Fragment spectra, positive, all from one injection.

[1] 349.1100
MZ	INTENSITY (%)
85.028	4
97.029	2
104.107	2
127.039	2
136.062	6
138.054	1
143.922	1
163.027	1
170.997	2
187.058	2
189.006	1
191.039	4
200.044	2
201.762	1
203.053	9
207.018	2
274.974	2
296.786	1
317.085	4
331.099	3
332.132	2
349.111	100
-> Neutral losses: H2O to 331.099, CH4O to 317.085, C6H10O4 to 203.053, C6H10O5 to 187.058. Likely formula C12H22O10 ([M+Na]+, ion C12H22NaO10+). RT = 0.3 min

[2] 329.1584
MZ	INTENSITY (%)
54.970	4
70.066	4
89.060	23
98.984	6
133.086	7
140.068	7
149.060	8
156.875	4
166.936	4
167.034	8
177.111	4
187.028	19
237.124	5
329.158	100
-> Small ions: 133.086 C6H13O3+, 89.060 C4H9O2+, 70.066 C4H8N+. Possible markers: 133.086 (polyethylene glycol unit), 89.060 (polyethylene glycol unit), 70.066 (proline immonium). No confident formula. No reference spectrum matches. RT = 0.7 min

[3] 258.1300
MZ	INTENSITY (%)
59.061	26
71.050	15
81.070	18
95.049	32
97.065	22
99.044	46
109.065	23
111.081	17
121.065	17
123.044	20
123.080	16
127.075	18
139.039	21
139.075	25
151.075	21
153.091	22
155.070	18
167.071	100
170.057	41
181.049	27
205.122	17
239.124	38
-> Small ions: 81.070 C6H9+, 71.050 C4H7O+, 59.061 C2H7N2+. No confident formula. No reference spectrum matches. RT = 1.4 min

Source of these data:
Organism: Homo sapiens
Instrument: Q Exactive
Study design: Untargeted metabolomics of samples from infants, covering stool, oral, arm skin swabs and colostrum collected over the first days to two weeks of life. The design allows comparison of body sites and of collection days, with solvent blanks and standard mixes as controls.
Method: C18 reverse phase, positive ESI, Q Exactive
Material: arm skin swab
Extract: ethanol-water (9:1)
Time: day 1
Keywords: SEED, untargeted metabolomics, fecal
